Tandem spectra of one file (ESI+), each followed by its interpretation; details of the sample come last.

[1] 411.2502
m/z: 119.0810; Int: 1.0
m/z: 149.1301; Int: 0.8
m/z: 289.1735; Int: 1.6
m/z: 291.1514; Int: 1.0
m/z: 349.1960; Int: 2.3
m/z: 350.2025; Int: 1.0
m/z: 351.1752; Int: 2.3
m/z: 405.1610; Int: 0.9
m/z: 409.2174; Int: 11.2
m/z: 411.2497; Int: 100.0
Ion formula probably C24H36NaO4+. This scan alone may not settle the call. Retention 307 s.

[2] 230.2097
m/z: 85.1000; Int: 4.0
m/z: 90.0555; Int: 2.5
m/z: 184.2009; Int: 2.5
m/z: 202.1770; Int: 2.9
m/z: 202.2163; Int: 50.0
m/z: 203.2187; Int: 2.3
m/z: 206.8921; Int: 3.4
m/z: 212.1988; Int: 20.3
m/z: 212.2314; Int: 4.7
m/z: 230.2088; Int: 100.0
Ion formula C13H28NO2+; adduct and structure open. This scan alone may not settle the call. Retention 308 s.

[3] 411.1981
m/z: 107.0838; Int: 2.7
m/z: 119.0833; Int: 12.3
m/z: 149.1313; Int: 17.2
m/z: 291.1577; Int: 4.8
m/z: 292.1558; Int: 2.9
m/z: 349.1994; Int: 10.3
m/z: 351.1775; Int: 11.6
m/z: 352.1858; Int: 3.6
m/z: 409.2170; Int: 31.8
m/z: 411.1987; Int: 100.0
Ion formula C19H32NaO8+; adduct and structure open. This scan alone may not settle the call. Retention 310 s.
Assigned peaks: 149.1313 C11H17+ | 291.1577 C17H23O4+ | 351.1775 C19H27O6+ | 352.1858 C19H28O6+• | 411.1987 C19H32NaO8+ precursor

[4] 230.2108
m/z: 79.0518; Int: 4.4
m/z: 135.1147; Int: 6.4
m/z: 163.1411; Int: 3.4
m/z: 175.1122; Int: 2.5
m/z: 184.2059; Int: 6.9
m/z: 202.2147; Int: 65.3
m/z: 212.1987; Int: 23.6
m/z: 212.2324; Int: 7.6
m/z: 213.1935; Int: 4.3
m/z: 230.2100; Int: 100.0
Likely formula C13H27NO2 ([M+H]+, ion C13H28NO2+). This scan alone may not settle the call. Retention 310 s.
Assigned peaks: 202.2147 C12H28NO+ | 212.1987 C13H26NO+ | 230.2100 C13H28NO2+ precursor

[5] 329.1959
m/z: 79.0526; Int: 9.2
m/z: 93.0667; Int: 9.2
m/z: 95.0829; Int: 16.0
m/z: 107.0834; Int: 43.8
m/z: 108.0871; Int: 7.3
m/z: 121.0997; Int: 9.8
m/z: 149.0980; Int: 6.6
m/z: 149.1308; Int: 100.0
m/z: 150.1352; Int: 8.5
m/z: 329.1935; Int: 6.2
Likely formula C17H28O6 ([M+H]+, ion C17H29O6+). This scan alone may not settle the call. Retention 310 s.
Assigned peaks: 121.0997 C9H13+ | 149.1308 C11H17+ | 329.1935 C17H29O6+ precursor

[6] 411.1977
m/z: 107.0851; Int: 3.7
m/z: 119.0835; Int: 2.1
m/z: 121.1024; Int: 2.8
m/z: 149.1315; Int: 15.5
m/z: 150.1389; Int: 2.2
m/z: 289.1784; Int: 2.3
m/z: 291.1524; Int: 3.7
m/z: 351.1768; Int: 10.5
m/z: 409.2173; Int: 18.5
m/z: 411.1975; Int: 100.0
Likely formula C19H32O8 ([M+Na]+, ion C19H32NaO8+). Likely class: Carboxylic acids and derivatives. Retention 310 s.
Assigned peaks: 107.0851 C8H11+ | 149.1315 C11H17+ | 289.1784 C18H25O3+ | 411.1975 C19H32NaO8+ precursor

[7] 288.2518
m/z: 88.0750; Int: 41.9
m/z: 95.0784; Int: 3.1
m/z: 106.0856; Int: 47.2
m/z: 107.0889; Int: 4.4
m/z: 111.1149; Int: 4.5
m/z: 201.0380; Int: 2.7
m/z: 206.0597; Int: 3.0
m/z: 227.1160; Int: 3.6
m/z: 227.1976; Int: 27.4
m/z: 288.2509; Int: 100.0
[M+H]+ of C16H33NO3; a weak lead is CCCCCCCCCCCCCNC(CO)C(=O)O or something close to it. This scan alone may not settle the call. Retention 311 s.
Possible structures for C16H33NO3 [M+H]+ (probability): CCCCCCCCCCCCCNC(CO)C(=O)O 0.09 | 2-(dodecylamino)-4-hydroxybutanoic acid, CCCCCCCCCCCCNC(CCO)C(=O)O 0.06 | something else 0.85
Assigned peaks: 88.0750 C4H10NO+ | 106.0856 C4H12NO2+ | 288.2509 C16H34NO3+ precursor

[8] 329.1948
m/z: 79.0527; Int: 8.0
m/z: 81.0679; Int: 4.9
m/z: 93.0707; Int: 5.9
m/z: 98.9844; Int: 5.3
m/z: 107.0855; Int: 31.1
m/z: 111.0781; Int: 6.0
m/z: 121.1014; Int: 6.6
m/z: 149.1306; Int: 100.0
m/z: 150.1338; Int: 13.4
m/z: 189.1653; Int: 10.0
Likely formula C17H28O6 ([M+H]+, ion C17H29O6+). This scan alone may not settle the call. Retention 311 s.
Assigned peaks: 107.0855 C8H11+ | 121.1014 C9H13+ | 149.1306 C11H17+

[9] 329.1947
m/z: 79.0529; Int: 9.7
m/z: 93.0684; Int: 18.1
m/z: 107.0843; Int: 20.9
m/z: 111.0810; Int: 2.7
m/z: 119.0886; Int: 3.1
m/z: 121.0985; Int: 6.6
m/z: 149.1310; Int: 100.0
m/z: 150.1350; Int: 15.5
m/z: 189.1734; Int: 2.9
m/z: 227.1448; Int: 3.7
Ion formula C17H29O6+; adduct and structure open. This scan alone may not settle the call. Retention 311 s.
Assigned peaks: 79.0529 C6H7+ | 93.0684 C7H9+ | 107.0843 C8H11+ | 149.1310 C11H17+

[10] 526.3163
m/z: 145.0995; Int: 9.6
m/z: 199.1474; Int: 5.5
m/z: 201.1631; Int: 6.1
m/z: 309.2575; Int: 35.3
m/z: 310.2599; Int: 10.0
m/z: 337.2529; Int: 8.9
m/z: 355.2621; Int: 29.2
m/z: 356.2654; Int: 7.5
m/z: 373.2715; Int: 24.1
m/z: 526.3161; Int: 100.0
Ion formula probably C31H44NO6+. This scan alone may not settle the call. Retention 312 s.
Assigned peaks: 145.0995 C11H13+ | 199.1474 C15H19+ | 201.1631 C15H21+ | 355.2621 C24H35O2+ | 373.2715 C24H37O3+ | 526.3161 C31H44NO6+ precursor

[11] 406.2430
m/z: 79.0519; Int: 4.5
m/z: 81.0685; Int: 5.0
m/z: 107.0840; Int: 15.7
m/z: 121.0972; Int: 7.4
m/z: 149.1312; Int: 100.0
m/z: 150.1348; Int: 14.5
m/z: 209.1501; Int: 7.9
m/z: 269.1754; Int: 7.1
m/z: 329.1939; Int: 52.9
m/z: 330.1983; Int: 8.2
Ion formula probably C19H36NO8+. This scan alone may not settle the call. Retention 312 s.
Assigned peaks: 81.0685 C6H9+ | 107.0840 C8H11+ | 149.1312 C11H17+ | 329.1939 C17H29O6+

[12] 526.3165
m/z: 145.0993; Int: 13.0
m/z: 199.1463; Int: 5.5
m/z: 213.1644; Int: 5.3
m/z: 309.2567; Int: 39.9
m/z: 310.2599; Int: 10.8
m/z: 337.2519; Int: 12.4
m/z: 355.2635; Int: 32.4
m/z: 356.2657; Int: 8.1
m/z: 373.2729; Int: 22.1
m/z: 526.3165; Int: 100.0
Unassigned. Retention 313 s.

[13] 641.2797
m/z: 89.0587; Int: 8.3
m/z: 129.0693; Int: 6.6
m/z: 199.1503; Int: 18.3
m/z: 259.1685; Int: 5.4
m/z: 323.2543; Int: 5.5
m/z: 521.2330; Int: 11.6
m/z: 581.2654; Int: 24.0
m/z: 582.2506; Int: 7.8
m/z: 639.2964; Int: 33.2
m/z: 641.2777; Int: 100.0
Small ions: 129.0693 C10H9+, 89.0587 C4H9O2+. Commonly read as 89.0587 (polyethylene glycol unit), though other structures fit. Retention 313 s.

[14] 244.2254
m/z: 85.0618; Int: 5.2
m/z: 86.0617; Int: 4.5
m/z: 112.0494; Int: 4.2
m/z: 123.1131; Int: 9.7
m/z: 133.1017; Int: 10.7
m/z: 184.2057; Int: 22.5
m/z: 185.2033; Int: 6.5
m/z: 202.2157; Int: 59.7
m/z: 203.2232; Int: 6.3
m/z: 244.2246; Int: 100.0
Ion formula C14H30NO2+; adduct and structure open. This scan alone may not settle the call. Retention 314 s.
Assigned peaks: 184.2057 C12H26N+ | 202.2157 C12H28NO+ | 244.2246 C14H30NO2+ precursor

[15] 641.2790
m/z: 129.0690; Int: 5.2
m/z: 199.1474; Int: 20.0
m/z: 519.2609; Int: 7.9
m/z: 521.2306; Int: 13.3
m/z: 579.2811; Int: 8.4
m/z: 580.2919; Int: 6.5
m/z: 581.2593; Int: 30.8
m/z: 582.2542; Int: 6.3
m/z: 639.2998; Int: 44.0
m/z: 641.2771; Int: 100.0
Small ions: 129.0690 C10H9+. Retention 314 s.

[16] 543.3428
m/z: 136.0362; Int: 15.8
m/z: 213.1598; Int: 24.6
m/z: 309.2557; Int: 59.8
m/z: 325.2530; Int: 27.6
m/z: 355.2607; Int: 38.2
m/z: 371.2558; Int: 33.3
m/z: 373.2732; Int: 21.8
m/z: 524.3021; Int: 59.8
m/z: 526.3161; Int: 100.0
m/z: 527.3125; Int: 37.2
Ion formula probably C31H47N2O6+. This scan alone may not settle the call. Retention 314 s.

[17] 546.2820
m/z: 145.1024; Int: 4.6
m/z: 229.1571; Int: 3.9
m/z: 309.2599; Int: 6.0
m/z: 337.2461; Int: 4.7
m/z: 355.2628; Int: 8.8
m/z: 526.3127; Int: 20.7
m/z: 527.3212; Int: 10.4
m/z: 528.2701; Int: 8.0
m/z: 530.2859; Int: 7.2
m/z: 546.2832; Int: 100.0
Mass differences fit H2O to 528.2701. Retention 315 s.

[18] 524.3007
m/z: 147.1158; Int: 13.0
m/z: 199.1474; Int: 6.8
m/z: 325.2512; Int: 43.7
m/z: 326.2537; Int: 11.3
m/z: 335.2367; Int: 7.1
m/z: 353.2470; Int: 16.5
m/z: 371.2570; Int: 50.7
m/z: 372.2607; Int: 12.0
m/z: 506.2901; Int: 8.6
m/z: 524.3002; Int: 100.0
Ion formula probably C31H42NO6+. This scan alone may not settle the call. Retention 316 s.
Assigned peaks: 147.1158 C11H15+ | 199.1474 C15H19+ | 325.2512 C23H33O+ | 353.2470 C24H33O2+ | 371.2570 C24H35O3+ | 524.3002 C31H42NO6+ precursor

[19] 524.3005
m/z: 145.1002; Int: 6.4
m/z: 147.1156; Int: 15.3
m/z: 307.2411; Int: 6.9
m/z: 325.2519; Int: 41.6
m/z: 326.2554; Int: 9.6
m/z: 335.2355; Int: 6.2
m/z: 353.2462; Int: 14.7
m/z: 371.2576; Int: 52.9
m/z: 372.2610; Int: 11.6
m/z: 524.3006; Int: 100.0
Ion formula probably C31H42NO6+. This scan alone may not settle the call. Retention 316 s.
Assigned peaks: 145.1002 C11H13+ | 147.1156 C11H15+ | 307.2411 C23H31+ | 325.2519 C23H33O+ | 335.2355 C24H31O+ | 353.2462 C24H33O2+ | 524.3006 C31H42NO6+ precursor

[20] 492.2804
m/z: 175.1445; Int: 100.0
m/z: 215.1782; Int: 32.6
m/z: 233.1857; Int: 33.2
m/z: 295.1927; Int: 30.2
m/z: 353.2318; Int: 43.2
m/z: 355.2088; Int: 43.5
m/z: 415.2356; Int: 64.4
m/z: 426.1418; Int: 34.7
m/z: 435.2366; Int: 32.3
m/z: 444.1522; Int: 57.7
Ion formula probably C23H42NO10+. This scan alone may not settle the call. Much of the strong signal is not assigned to this ion. Retention 317 s.

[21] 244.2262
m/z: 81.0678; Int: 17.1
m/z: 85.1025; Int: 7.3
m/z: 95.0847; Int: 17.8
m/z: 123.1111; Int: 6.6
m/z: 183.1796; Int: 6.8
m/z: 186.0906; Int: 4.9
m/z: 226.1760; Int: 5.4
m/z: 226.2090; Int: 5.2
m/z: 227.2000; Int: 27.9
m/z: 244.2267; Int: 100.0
Ion formula C14H30NO2+; adduct and structure open. Retention 317 s.

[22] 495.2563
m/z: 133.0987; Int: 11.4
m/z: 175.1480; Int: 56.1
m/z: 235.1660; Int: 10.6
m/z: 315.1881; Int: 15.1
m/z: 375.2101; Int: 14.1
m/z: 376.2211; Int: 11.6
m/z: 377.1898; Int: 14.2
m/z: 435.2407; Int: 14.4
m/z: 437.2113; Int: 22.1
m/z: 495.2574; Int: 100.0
Unknown. Retention 318 s.

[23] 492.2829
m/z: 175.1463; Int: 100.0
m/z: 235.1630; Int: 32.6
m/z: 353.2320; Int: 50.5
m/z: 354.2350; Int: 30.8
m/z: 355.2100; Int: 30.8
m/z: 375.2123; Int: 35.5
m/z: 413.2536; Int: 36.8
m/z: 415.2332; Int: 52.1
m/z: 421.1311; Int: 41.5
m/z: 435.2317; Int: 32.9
No annotation. Retention 318 s.

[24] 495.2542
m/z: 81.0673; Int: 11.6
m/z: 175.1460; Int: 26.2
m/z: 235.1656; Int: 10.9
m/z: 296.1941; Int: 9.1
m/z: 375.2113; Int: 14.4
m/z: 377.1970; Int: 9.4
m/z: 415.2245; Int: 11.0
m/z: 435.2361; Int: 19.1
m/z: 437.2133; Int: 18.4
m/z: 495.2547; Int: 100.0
Ion formula probably C24H40NaO9+. Retention 318 s.

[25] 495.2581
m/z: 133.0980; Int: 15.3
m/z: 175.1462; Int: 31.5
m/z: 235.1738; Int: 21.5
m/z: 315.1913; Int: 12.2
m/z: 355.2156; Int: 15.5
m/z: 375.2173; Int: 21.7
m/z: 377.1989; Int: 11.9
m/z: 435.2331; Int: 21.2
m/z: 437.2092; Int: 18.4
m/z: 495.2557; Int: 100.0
Ion formula probably C24H40NaO9+. This scan alone may not settle the call. Retention 319 s.

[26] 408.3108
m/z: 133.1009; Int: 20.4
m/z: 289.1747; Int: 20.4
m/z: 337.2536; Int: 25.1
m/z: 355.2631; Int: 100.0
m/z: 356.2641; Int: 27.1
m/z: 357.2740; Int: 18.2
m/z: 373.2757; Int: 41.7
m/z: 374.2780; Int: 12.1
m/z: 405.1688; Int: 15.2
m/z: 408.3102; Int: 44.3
Likely formula C24H38O4 ([M+NH4]+, ion C24H42NO4+). Retention 321 s.

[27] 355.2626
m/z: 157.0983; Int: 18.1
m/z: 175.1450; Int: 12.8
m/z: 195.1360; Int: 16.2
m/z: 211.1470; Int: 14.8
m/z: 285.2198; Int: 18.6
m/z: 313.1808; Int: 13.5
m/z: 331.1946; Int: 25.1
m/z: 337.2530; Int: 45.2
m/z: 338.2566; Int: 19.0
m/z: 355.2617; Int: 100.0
Ion formula probably C24H35O2+. Retention 322 s.

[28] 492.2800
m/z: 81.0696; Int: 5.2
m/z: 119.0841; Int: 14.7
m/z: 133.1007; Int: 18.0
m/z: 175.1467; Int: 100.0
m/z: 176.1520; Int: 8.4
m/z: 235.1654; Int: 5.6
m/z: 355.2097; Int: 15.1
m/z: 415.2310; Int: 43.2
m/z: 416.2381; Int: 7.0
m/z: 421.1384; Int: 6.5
Likely formula C23H38O10 ([M+NH4]+, ion C23H42NO10+). Likely class: Carboxylic acids and derivatives. Retention 323 s.
Possible structures for C23H38O10 [M+NH4]+ (probability): (4,6,7,9-tetraacetyloxy-5-propyldecan-2-yl) acetate, CCCC(C(CC(C)OC(C)=O)OC(C)=O)C(OC(C)=O)C(CC(C)OC(C)=O)OC(C)=O 0.09 | CCCC(CC(CC(CC(CC(C)OC(C)=O)OC(C)=O)OC(C)=O)OC(C)=O)OC(C)=O (in silico) 0.05 | something else 0.86
Assigned peaks: 81.0696 C6H9+ | 119.0841 C9H11+ | 133.1007 C10H13+ | 175.1467 C13H19+ | 355.2097 C19H31O6+ | 415.2310 C21H35O8+

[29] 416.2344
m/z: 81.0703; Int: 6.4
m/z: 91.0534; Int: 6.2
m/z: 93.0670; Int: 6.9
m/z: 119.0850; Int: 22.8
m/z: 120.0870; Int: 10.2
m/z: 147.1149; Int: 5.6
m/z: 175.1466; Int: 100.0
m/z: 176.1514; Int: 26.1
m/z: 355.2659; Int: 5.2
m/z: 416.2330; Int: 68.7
[M+H]+ of C23H33N3O2S; best candidate, uncertain: Cc1cc(C(C)(C)C)cc(C)c1CN1CCN(c2ccc(S(N)(=O)=O)cc2)CC1. Retention 324 s.
Possible structures for C23H33N3O2S [M+H]+ (probability): Cc1cc(C(C)(C)C)cc(C)c1CN1CCN(c2ccc(S(N)(=O)=O)cc2)CC1 0.50 | something else 0.50
Assigned peaks: 81.0703 C6H9+ | 91.0534 C7H7+ | 119.0850 C9H11+ | 147.1149 C11H15+ | 175.1466 C13H19+ | 416.2330 C23H34N3O2S+ precursor

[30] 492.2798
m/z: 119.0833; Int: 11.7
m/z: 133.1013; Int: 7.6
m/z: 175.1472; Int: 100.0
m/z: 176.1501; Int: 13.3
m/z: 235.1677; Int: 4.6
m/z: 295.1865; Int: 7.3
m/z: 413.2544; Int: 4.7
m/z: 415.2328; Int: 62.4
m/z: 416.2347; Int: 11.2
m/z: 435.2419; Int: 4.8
Likely formula C23H38O10 ([M+NH4]+, ion C23H42NO10+). This scan alone may not settle the call. Retention 324 s.
Assigned peaks: 133.1013 C10H13+ | 175.1472 C13H19+ | 235.1677 C15H23O2+

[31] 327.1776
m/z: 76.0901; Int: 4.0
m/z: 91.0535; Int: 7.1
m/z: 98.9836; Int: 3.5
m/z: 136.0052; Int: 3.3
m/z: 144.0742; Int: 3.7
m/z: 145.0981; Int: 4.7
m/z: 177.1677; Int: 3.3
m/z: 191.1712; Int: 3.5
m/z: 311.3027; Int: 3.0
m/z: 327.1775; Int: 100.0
Small ions: 91.0535 C7H7+. Commonly read as 91.0535 (benzyl or tropylium), though other structures fit. Retention 324 s.

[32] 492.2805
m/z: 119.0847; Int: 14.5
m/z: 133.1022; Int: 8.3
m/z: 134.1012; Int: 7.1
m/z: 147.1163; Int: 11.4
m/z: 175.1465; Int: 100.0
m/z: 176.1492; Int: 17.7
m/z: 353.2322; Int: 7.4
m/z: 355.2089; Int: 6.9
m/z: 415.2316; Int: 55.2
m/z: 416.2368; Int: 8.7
Likely formula C23H38O10 ([M+NH4]+, ion C23H42NO10+). Likely class: Carboxylic acids and derivatives. Retention 325 s.
Possible structures for C23H38O10 [M+NH4]+ (probability): (4,6,7,9-tetraacetyloxy-5-propyldecan-2-yl) acetate, CCCC(C(CC(C)OC(C)=O)OC(C)=O)C(OC(C)=O)C(CC(C)OC(C)=O)OC(C)=O 0.09 | CCCC(CC(CC(CC(CC(C)OC(C)=O)OC(C)=O)OC(C)=O)OC(C)=O)OC(C)=O (in silico) 0.05 | something else 0.86
Assigned peaks: 119.0847 C9H11+ | 147.1163 C11H15+ | 175.1465 C13H19+ | 355.2089 C19H31O6+ | 415.2316 C21H35O8+

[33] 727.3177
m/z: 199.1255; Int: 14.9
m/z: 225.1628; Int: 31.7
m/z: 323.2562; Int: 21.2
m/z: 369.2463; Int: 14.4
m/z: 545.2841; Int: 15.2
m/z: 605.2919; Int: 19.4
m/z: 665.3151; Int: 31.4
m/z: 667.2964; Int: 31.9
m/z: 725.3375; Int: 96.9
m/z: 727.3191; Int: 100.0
Mass differences fit C2H4O2 to 667.2964. Retention 325 s.

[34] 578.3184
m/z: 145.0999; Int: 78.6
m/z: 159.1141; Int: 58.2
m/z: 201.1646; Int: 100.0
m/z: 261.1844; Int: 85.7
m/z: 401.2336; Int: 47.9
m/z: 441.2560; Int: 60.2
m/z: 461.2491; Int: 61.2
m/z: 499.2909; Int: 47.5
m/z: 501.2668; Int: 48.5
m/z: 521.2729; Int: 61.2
Ion formula probably C27H48NO12+. This scan alone may not settle the call. Retention 326 s.

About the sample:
Species: Homo sapiens
MS platform: maXis
Study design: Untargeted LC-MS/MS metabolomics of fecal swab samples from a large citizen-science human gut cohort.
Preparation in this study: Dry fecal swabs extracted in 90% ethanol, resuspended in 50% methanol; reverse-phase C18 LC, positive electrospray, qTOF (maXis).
Material: feces
Extract: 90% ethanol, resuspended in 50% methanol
Clinical group: unhealthy (not otherwise specified)
Title: AmericanGut3K dataset
